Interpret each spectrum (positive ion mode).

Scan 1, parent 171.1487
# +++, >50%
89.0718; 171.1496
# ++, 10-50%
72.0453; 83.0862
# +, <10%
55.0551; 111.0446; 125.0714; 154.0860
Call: By mass alone: 89.0718 C3H9N2O+, 83.0862 C6H11+, 72.0453 C3H6NO+. No formula scored well. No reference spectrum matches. It comes off at 12.3 min.

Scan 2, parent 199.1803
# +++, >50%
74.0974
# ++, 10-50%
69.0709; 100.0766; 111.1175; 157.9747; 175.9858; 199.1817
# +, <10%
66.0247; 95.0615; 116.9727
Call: By mass alone: 111.1175 C8H15+, 100.0766 C5H10NO+, 74.0974 C4H12N+, 69.0709 C5H9+. No formula scored well. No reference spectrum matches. It comes off at 12.0 min.

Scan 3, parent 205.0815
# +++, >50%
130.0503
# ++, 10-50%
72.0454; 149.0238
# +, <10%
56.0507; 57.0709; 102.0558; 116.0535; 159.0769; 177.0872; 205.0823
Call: By mass alone: 130.0503 C5H8NO3+, 102.0558 C4H8NO2+, 72.0454 C3H6NO+. No formula scored well. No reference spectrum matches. It comes off at 12.3 min.

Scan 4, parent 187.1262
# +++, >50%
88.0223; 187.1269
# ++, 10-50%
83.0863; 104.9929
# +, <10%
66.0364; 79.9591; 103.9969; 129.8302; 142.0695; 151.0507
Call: By mass alone: 83.0863 C6H11+. No formula scored well. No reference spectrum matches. It comes off at 12.1 min.

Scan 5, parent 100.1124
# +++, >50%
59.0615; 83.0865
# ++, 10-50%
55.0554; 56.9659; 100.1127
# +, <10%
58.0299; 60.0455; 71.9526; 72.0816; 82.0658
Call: By mass alone: 83.0865 C6H11+, 55.0554 C4H7+. No formula scored well. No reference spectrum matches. It comes off at 12.0 min.

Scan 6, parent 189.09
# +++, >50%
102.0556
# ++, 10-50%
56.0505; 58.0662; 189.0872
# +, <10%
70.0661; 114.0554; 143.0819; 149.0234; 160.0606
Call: By mass alone: 58.0662 C3H8N+, 56.0505 C3H6N+. No formula scored well. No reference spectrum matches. It comes off at 12.3 min.

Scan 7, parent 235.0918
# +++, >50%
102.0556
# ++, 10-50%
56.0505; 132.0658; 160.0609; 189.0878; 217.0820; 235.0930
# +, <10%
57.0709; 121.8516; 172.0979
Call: By mass alone: 132.0658 C5H10NO3+, 102.0556 C4H8NO2+, 56.0505 C3H6N+. No formula scored well. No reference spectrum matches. It comes off at 12.3 min.

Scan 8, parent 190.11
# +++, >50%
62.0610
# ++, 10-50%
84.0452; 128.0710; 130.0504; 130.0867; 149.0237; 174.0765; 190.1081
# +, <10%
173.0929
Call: By mass alone: 84.0452 C4H6NO+, 62.0610 C2H8NO+. Possible markers: 84.0452 (glutamate or glutamine fragment). No formula scored well. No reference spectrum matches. It comes off at 12.0 min.

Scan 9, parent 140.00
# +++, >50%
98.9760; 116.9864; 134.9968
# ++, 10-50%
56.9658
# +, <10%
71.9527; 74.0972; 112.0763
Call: Likely inorganic or metal-containing ion. Estimated probability 0.80. It comes off at 12.7 min.

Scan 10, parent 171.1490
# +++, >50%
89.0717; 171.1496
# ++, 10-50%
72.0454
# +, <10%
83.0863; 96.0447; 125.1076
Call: By mass alone: 89.0717 C3H9N2O+, 83.0863 C6H11+, 72.0454 C3H6NO+. No formula scored well. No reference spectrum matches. It comes off at 12.0 min.

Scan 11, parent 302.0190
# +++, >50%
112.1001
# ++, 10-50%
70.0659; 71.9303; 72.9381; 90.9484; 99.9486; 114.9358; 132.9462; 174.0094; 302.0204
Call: By mass alone: 70.0659 C4H8N+. Possible markers: 70.0659 (proline immonium). No formula scored well. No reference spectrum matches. It comes off at 12.4 min.

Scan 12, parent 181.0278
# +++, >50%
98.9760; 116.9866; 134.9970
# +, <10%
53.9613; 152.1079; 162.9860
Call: Likely inorganic or metal-containing ion. Estimated probability 0.80. It comes off at 12.3 min.

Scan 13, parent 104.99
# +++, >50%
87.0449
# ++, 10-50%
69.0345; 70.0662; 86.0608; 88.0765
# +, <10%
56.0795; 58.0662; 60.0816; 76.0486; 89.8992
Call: No formula scored well. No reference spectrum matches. It comes off at 12.1 min.

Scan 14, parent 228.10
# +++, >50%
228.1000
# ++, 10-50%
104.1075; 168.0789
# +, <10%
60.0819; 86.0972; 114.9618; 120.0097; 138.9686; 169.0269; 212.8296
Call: By mass alone: 104.1075 C5H14NO+, 86.0972 C5H12N+, 60.0819 C3H10N+. Possible markers: 104.1075 (choline), 86.0972 (leucine or isoleucine immonium). No formula scored well. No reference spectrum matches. It comes off at 12.2 min.

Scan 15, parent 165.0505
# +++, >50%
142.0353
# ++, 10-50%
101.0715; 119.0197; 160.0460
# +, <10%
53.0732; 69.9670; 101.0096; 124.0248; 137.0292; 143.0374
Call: Probably not a sample metabolite as such: magnesium adduct ion, MgC6H9N2O2+. Estimated probability 0.94. It comes off at 12.5 min.

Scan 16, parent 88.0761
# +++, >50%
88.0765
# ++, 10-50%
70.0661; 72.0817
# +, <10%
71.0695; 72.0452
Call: By mass alone: 72.0817 C4H10N+, 72.0452 C3H6NO+, 70.0661 C4H8N+. Possible markers: 70.0661 (proline immonium). No formula scored well. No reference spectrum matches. It comes off at 11.9 min.

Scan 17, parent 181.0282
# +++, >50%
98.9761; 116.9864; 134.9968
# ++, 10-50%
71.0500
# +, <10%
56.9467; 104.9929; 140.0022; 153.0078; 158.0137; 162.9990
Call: Probably not a sample metabolite as such: calcium adduct ion, CaC9H10Na+. Estimated probability 0.95. It comes off at 12.0 min.

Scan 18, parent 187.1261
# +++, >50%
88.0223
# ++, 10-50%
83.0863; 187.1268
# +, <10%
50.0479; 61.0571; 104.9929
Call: By mass alone: 83.0863 C6H11+. No formula scored well. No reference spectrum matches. It comes off at 12.6 min.

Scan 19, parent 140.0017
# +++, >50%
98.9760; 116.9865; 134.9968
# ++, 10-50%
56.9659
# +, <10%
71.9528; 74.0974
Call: Likely inorganic or metal-containing ion. Estimated probability 0.80. It comes off at 12.0 min.

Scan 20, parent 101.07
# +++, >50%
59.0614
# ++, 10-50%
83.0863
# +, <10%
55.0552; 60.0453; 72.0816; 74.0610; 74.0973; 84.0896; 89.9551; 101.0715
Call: By mass alone: 59.0614 C2H7N2+, 55.0552 C4H7+. No formula scored well. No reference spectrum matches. It comes off at 12.7 min.

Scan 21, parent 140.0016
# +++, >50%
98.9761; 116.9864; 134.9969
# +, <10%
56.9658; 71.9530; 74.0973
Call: Likely inorganic or metal-containing ion. Estimated probability 0.80. It comes off at 12.5 min.

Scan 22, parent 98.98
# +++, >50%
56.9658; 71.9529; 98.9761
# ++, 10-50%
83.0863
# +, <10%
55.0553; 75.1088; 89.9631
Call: Likely inorganic or metal-containing ion. Estimated probability 0.80. It comes off at 12.2 min.

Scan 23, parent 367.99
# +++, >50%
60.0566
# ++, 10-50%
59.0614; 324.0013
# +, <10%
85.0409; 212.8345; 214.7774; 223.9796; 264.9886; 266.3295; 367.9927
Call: Probably not a sample metabolite as such: iron adduct ion, FeC9H14NO11+. This scan alone may not settle the call. Estimated probability 0.71. It comes off at 12.6 min.

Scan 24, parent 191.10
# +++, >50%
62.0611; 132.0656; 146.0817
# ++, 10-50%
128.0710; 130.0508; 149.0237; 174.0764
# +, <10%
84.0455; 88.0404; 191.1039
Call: By mass alone: 62.0611 C2H8NO+. No formula scored well. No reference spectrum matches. It comes off at 12.5 min.

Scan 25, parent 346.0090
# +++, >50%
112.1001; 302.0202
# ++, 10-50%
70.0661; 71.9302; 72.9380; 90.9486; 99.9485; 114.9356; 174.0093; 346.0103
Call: Probably not a sample metabolite as such: iron adduct ion, FeC10H14N2O8+. This scan alone may not settle the call. Estimated probability 0.70. It comes off at 12.4 min.

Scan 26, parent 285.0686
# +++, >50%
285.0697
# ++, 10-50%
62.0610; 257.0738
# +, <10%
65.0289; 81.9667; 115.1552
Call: By mass alone: 62.0610 C2H8NO+. No formula scored well. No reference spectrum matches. It comes off at 12.3 min.

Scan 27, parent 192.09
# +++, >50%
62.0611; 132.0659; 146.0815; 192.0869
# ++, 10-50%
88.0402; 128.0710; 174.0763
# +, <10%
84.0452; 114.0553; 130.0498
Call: By mass alone: 84.0452 C4H6NO+, 62.0611 C2H8NO+. No formula scored well. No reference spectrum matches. It comes off at 12.5 min.

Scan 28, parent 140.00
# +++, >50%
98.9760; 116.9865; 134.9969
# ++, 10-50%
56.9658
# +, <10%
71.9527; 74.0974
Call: Likely inorganic or metal-containing ion. Estimated probability 0.80. It comes off at 12.1 min.

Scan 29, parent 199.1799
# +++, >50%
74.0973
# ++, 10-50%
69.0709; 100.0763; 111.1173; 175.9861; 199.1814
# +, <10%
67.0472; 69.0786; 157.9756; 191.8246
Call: By mass alone: 111.1173 C8H15+, 100.0763 C5H10NO+, 74.0973 C4H12N+, 69.0709 C5H9+. No formula scored well. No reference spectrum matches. It comes off at 12.4 min.

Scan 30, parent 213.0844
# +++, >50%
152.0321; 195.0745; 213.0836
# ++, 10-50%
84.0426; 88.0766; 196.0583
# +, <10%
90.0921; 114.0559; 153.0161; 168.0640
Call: By mass alone: 88.0766 C4H10NO+. No formula scored well. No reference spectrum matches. It comes off at 12.0 min.

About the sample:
Source: Mycobacterium_sp
Mass spectrometer: Q Exactive
Preparation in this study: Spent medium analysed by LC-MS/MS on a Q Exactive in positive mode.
Strain: URHB0044
Method: Q Exactive, positive mode, LC-MS/MS
Treatment: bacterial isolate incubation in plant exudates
Material: spent medium
Project: Avena isolates exudates uptake
